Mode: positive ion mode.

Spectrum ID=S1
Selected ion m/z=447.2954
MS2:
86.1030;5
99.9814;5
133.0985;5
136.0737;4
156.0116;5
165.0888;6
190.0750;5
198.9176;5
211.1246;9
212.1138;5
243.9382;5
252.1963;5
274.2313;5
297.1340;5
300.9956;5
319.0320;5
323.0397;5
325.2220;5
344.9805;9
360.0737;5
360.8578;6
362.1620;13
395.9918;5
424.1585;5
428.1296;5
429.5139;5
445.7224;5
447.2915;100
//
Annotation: Best ion formula, uncertain: C21H44NaO8+. This ion alone may not settle the call. Eluted at 3.9 min.

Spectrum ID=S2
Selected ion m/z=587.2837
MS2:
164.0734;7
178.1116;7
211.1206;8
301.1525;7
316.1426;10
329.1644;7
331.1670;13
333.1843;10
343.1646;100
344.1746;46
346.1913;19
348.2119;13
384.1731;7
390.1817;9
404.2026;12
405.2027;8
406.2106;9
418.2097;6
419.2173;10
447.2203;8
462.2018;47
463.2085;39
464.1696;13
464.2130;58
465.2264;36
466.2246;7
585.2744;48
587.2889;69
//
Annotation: Likely formula C33H38N4O6 ([M+H]+, ion C33H39N4O6+). Class: Tetrapyrroles and derivatives. This scan alone may not settle the call. Eluted at 4.2 min.
Chance of each structure for C33H38N4O6 [M+H]+: C=CC1=C(C)C(Cc2[nH]c(C=c3[nH]c(=CC4=NC(=O)C(C)C4=CC)c(C)c3CCC(=O)O)c(CCC(=O)O)c2C)NC1=O: 0.38; none of these: 0.62
Peak formulas, by exact mass: m/z 329.1644 C22H21N2O+; m/z 333.1843 C23H25O2+; m/z 343.1646 C19H23N2O4+; m/z 344.1746 C22H22N3O+; m/z 346.1913 C22H24N3O+; m/z 348.2119 C15H30N3O6+; m/z 384.1731 C24H22N3O2+; m/z 390.1817 C23H24N3O3+ (loss of C10H15NO3); m/z 404.2026 C29H26NO+ (loss of C4H13N3O5); m/z 405.2027 C21H29N2O6+ (loss of C12H10N2); m/z 419.2173 C22H31N2O6+ (loss of C11H8N2); m/z 462.2018 C26H28N3O5+ (loss of C7H11NO); m/z 463.2085 C28H31O6+ (loss of C5H8N4); m/z 466.2246 C27H32NO6+ (loss of C6H7N3); m/z 587.2889 precursor

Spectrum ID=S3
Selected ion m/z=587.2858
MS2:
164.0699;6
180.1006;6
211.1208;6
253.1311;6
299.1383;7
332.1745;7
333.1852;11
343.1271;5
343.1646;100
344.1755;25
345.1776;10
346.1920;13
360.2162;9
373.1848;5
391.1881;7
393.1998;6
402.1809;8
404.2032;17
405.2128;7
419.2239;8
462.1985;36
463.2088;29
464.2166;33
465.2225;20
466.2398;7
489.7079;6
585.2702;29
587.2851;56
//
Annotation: Likely formula C33H38N4O6 ([M+H]+, ion C33H39N4O6+). Class: Tetrapyrroles and derivatives. Eluted at 4.2 min.
Chance of each structure for C33H38N4O6 [M+H]+: C=CC1=C(C)C(Cc2[nH]c(C=c3[nH]c(=CC4=NC(=O)C(C)C4=CC)c(C)c3CCC(=O)O)c(CCC(=O)O)c2C)NC1=O: 0.30; none of these: 0.70
Peak formulas, by exact mass: m/z 164.0699 C9H10NO2+; m/z 299.1383 C17H19N2O3+; m/z 332.1745 C21H22N3O+; m/z 333.1852 C23H25O2+; m/z 343.1271 C18H19N2O5+; m/z 343.1646 C19H23N2O4+; m/z 344.1755 C22H22N3O+; m/z 346.1920 C22H24N3O+; m/z 360.2162 C21H30NO4+; m/z 373.1848 C19H25N4O4+; m/z 393.1998 C20H29N2O6+ (loss of C13H10N2); m/z 402.1809 C24H24N3O3+ (loss of C9H15NO3); m/z 404.2032 C29H26NO+ (loss of C4H13N3O5); m/z 405.2128 C20H29N4O5+ (loss of C13H10O); m/z 463.2088 C28H31O6+ (loss of C5H8N4); m/z 464.2166 C26H30N3O5+ (loss of C7H9NO); m/z 466.2398 C31H32NO3+ (loss of C2H7N3O3); m/z 587.2851 precursor

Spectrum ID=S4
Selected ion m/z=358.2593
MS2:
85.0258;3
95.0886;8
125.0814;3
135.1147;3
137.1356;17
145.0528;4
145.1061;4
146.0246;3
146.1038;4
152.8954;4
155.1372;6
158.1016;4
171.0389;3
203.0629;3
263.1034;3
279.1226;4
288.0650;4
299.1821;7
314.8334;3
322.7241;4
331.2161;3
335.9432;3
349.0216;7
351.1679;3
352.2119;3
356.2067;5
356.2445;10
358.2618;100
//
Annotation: Best ion formula, uncertain: C19H36NO5+. This scan alone may not settle the call. Eluted at 4.0 min.

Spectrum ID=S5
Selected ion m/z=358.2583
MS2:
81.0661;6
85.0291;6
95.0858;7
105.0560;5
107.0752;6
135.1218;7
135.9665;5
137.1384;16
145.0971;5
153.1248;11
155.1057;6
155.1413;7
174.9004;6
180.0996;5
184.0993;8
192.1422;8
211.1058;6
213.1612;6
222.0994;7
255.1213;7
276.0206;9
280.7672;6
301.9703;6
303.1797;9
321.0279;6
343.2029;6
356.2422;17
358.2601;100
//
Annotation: Best ion formula, uncertain: C19H36NO5+. This scan alone may not settle the call. Eluted at 4.0 min.

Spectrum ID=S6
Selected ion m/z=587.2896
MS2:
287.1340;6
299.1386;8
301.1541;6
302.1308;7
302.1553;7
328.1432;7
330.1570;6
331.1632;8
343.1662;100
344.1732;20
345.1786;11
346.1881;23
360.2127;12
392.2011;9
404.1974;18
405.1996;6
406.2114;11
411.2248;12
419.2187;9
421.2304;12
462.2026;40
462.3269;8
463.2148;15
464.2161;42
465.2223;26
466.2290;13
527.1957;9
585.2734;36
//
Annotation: Likely formula C33H38N4O6 ([M+H]+, ion C33H39N4O6+). Class: Tetrapyrroles and derivatives. Eluted at 4.1 min.
Chance of each structure for C33H38N4O6 [M+H]+: C=CC1=C(C)C(Cc2[nH]c(C=c3[nH]c(=CC4=NC(=O)C(C)C4=CC)c(C)c3CCC(=O)O)c(CCC(=O)O)c2C)NC1=O: 0.45; none of these: 0.55
Peak formulas, by exact mass: m/z 287.1340 C11H19N4O5+; m/z 299.1386 C17H19N2O3+; m/z 301.1541 C17H21N2O3+; m/z 302.1553 C21H20NO+; m/z 328.1432 C21H18N3O+; m/z 343.1662 C19H23N2O4+; m/z 360.2127 C16H30N3O6+; m/z 392.2011 C28H26NO+ (loss of C5H13N3O5); m/z 404.1974 C24H26N3O3+ (loss of C9H13NO3); m/z 406.2114 C24H28N3O3+ (loss of C9H11NO3); m/z 462.2026 C26H28N3O5+ (loss of C7H11NO); m/z 464.2161 C26H30N3O5+ (loss of C7H9NO)

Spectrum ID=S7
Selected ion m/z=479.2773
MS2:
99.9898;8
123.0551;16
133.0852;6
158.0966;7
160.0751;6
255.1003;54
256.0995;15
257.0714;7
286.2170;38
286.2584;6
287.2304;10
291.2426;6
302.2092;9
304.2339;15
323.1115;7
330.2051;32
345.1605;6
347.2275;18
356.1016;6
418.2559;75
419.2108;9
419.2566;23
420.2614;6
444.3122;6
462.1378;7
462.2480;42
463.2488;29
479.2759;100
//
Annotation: Best ion formula, uncertain: C25H39N2O7+. Eluted at 4.3 min.
Peak formulas, by exact mass: m/z 123.0551 C6H7N2O+; m/z 158.0966 C11H12N+; m/z 160.0751 C10H10NO+; m/z 255.1003 C16H15O3+; m/z 257.0714 C17H9N2O+; m/z 286.2170 C19H28NO+ (loss of C6H11NO6); m/z 291.2426 C18H31N2O+ (loss of C7H8O6); m/z 323.1115 C16H19O7+ (loss of C9H20N2); m/z 330.2051 C20H28NO3+ (loss of C5H11NO4); m/z 418.2559 C24H36NO5+ (loss of CH3NO2); m/z 462.2480 C25H36NO7+ (loss of NH3); m/z 479.2759 precursor

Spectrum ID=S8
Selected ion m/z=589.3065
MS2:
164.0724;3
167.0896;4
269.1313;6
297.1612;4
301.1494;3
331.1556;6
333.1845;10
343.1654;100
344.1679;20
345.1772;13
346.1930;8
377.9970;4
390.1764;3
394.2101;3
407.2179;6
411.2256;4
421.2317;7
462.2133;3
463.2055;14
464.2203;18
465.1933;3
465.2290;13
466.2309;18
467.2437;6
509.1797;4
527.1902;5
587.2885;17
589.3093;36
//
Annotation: Tentatively C=CC1=C(C)C(CC2=NC(=Cc3[nH]c(CC4NC(=O)C(C)=C4CC)c(C)c3CCC(=O)O)C(CCC(=O)O)=C2C)NC1=O (C33H40N4O6, [M+H]+). Class: Tetrapyrroles and derivatives. This scan alone may not settle the call. Eluted at 4.1 min.
Chance of each structure for C33H40N4O6 [M+H]+: C=CC1=C(C)C(CC2=NC(=Cc3[nH]c(CC4NC(=O)C(C)=C4CC)c(C)c3CCC(=O)O)C(CCC(=O)O)=C2C)NC1=O: 0.57; none of these: 0.43
Peak formulas, by exact mass: m/z 269.1313 C21H17+; m/z 297.1612 C18H21N2O2+; m/z 333.1845 C23H25O2+; m/z 343.1654 C19H23N2O4+; m/z 345.1772 C14H25N4O6+; m/z 346.1930 C22H24N3O+; m/z 407.2179 C21H31N2O6+ (loss of C12H10N2); m/z 421.2317 C22H33N2O6+ (loss of C11H8N2); m/z 463.2055 C30H27N2O3+ (loss of C3H14N2O3); m/z 465.2290 C28H33O6+ (loss of C5H8N4); m/z 466.2309 C26H32N3O5+ (loss of C7H9NO); m/z 589.3093 precursor

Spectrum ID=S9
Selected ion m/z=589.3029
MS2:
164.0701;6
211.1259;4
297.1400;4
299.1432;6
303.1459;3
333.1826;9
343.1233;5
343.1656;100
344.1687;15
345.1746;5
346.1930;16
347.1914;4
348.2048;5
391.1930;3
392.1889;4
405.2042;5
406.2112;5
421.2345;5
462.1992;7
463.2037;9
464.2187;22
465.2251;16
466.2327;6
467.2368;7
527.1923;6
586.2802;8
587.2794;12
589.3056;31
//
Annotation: Tentatively C=CC1=C(C)C(CC2=NC(=Cc3[nH]c(CC4NC(=O)C(C)=C4CC)c(C)c3CCC(=O)O)C(CCC(=O)O)=C2C)NC1=O (C33H40N4O6, [M+H]+). Class: Tetrapyrroles and derivatives. Eluted at 4.1 min.
Chance of each structure for C33H40N4O6 [M+H]+: C=CC1=C(C)C(CC2=NC(=Cc3[nH]c(CC4NC(=O)C(C)=C4CC)c(C)c3CCC(=O)O)C(CCC(=O)O)=C2C)NC1=O: 0.52; none of these: 0.48
Peak formulas, by exact mass: m/z 164.0701 C9H10NO2+; m/z 299.1432 C22H19O+; m/z 343.1656 C19H23N2O4+; m/z 346.1930 C22H24N3O+; m/z 406.2112 C24H28N3O3+ (loss of C9H13NO3); m/z 462.1992 C26H28N3O5+ (loss of C7H13NO); m/z 463.2037 C30H27N2O3+ (loss of C3H14N2O3); m/z 465.2251 C28H33O6+ (loss of C5H8N4); m/z 466.2327 C26H32N3O5+ (loss of C7H9NO); m/z 467.2368 C30H31N2O3+ (loss of C3H10N2O3); m/z 589.3056 precursor

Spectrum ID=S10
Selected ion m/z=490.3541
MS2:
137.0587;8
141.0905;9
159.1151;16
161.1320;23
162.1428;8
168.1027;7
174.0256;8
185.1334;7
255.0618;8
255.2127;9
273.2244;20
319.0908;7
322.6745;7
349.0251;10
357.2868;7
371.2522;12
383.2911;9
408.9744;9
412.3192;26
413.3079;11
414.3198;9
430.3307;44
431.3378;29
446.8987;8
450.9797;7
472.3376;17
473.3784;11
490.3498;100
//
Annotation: Best ion formula, uncertain: C29H48NO5+. Eluted at 4.1 min.

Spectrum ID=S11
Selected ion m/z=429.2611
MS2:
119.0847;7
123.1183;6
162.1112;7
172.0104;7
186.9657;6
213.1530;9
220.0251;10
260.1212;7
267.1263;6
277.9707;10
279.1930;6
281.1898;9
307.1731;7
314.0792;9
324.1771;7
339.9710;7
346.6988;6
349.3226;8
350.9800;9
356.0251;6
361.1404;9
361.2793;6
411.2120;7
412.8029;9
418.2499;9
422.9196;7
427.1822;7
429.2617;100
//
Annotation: Best ion formula, uncertain: C24H38NaO5+. This scan alone may not settle the call. Eluted at 4.2 min.

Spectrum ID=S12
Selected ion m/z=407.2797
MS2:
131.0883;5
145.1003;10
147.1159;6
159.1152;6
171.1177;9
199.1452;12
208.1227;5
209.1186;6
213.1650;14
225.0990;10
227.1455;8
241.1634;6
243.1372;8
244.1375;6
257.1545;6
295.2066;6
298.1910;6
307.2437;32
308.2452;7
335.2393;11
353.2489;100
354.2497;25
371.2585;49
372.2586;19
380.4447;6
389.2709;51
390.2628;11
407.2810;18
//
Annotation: Tentatively 3-alpha-7-beta-12-keto, CC(CCC(=O)O)C1CCC2C3C(O)CC4CC(O)CCC4(C)C3CC(=O)C12C (C24H38O5, [M+H]+). Class: Steroids and steroid derivatives. Eluted at 4.3 min.
Chance of each structure for C24H38O5 [M+H]+: 3-alpha-7-beta-12-keto, CC(CCC(=O)O)C1CCC2C3C(O)CC4CC(O)CCC4(C)C3CC(=O)C12C: 0.54; 3alpha,12beta-Dihydroxy-11-oxo-5beta-cholan-24-oic Acid, CC(CCC(=O)O)C1CCC2C3CCC4CC(O)CCC4(C)C3C(=O)C(O)C12C: 0.05; CC(CCC(=O)O)C1CC(=O)C2C3CCC4CC(O)CCC4(C)C3CC(O)C12C: 0.04; none of these: 0.37
Peak formulas, by exact mass: m/z 145.1003 C11H13+; m/z 147.1159 C11H15+; m/z 171.1177 C13H15+; m/z 209.1186 C12H17O3+ (loss of C12H22O2); m/z 213.1650 C16H21+ (loss of C8H18O5); m/z 295.2066 C21H27O+ (loss of C3H12O4); m/z 307.2437 C23H31+ (loss of CH8O5); m/z 335.2393 C24H31O+ (loss of H8O4); m/z 353.2489 C24H33O2+ (loss of 3 H2O); m/z 371.2585 C24H35O3+ (loss of 2 H2O); m/z 389.2709 C24H37O4+ (loss of H2O); m/z 407.2810 precursor

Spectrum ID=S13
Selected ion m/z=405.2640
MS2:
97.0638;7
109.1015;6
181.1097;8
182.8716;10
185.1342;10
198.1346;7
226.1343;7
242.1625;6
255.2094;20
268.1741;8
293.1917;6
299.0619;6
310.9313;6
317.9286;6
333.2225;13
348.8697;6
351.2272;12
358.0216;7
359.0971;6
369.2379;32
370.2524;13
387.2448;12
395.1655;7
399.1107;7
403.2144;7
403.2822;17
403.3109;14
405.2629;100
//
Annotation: Best ion formula, uncertain: C24H37O5+. Eluted at 4.1 min.

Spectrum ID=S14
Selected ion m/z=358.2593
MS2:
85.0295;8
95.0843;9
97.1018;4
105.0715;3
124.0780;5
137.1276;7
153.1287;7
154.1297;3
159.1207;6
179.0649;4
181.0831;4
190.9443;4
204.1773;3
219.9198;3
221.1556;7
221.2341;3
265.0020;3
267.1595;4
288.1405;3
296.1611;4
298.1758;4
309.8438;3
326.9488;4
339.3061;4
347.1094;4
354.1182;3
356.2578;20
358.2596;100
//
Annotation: Best ion formula, uncertain: C19H36NO5+. This scan alone may not settle the call. Eluted at 4.0 min.

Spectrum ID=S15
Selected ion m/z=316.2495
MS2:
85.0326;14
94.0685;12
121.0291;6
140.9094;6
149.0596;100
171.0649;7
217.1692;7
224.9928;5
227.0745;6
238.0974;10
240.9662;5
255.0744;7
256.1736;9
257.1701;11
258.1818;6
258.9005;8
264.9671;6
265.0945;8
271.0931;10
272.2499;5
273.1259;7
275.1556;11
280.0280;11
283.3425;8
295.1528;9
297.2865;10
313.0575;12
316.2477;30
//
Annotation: Composition C17H34NO4+; not identified further. Class: Fatty Acyls. This scan alone may not settle the call. Eluted at 4.4 min.
Peak formulas, by exact mass: m/z 121.0291 C7H5O2+ (loss of C10H29NO2); m/z 149.0596 C9H9O2+ (loss of C8H25NO2); m/z 171.0649 C8H11O4+ (loss of C9H23N); m/z 316.2477 precursor

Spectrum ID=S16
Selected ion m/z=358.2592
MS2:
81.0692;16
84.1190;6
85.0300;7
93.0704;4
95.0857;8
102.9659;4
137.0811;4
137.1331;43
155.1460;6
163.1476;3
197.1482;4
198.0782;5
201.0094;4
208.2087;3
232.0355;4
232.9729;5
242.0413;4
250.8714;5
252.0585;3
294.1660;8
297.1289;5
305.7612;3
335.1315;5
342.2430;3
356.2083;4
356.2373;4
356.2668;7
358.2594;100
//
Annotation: Best ion formula, uncertain: C19H36NO5+. Eluted at 4.1 min.
Peak formulas, by exact mass: m/z 81.0692 C6H9+; m/z 93.0704 C7H9+; m/z 95.0857 C7H11+; m/z 137.0811 C5H13O4+; m/z 137.1331 C10H17+; m/z 163.1476 C12H19+ (loss of C7H17NO5); m/z 358.2594 precursor

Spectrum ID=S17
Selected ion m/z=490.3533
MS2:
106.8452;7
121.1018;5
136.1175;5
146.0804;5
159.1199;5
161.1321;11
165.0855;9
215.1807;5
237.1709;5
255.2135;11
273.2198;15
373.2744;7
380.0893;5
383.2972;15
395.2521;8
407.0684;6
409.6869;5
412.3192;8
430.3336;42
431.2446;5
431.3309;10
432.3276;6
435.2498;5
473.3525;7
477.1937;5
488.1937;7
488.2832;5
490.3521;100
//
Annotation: Best ion formula, uncertain: C29H48NO5+. Eluted at 4.1 min.

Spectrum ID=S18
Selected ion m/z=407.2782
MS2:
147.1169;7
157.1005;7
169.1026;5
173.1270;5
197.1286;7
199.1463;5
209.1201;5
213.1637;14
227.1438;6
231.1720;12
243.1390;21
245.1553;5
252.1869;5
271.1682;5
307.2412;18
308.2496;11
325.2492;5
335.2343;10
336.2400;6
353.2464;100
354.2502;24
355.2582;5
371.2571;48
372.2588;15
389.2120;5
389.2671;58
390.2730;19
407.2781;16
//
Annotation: Tentatively 3-alpha-7-beta-12-keto, CC(CCC(=O)O)C1CCC2C3C(O)CC4CC(O)CCC4(C)C3CC(=O)C12C (C24H38O5, [M+H]+). Class: Steroids and steroid derivatives. Eluted at 4.3 min.
Chance of each structure for C24H38O5 [M+H]+: 3-alpha-7-beta-12-keto, CC(CCC(=O)O)C1CCC2C3C(O)CC4CC(O)CCC4(C)C3CC(=O)C12C: 0.56; 3alpha,12beta-Dihydroxy-11-oxo-5beta-cholan-24-oic Acid, CC(CCC(=O)O)C1CCC2C3CCC4CC(O)CCC4(C)C3C(=O)C(O)C12C: 0.05; CC(CCC(=O)O)C1CC(=O)C2C3CCC4CC(O)CCC4(C)C3CC(O)C12C: 0.04; none of these: 0.35
Peak formulas, by exact mass: m/z 147.1169 C11H15+; m/z 157.1005 C12H13+; m/z 169.1026 C13H13+; m/z 213.1637 C16H21+ (loss of C8H18O5); m/z 245.1553 C16H21O2+ (loss of C8H18O3); m/z 307.2412 C23H31+ (loss of CH8O5); m/z 353.2464 C24H33O2+ (loss of 3 H2O); m/z 371.2571 C24H35O3+ (loss of 2 H2O); m/z 389.2671 C24H37O4+ (loss of H2O); m/z 407.2781 precursor

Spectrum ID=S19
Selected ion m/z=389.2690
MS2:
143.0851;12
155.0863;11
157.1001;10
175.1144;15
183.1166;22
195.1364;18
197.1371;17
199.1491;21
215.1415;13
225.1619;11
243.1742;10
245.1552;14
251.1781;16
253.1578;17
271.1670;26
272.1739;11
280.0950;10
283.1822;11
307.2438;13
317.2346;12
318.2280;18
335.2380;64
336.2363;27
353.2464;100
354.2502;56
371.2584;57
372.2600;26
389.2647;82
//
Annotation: Precursor loses H2O to 371.2584, 2 H2O to 353.2464, 3 H2O to 335.2380. Small ions: 155.0863 C12H11+. No confident formula. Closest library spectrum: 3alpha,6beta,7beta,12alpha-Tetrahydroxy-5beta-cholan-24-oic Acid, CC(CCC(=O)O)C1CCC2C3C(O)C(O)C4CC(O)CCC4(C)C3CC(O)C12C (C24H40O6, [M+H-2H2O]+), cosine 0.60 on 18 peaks; too weak to name it. Eluted at 4.2 min.

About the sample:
Organism or sample type: Homo sapiens
MS platform: impact
Preparation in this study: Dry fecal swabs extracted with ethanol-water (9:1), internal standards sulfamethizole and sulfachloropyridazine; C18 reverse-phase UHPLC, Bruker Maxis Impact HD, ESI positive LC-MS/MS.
Time: day 12
Method: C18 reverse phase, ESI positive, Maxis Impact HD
Material: feces
Clinical group: healthy
Extract: ethanol-water (9:1)
Data set: Malawi Legume Study
Accession: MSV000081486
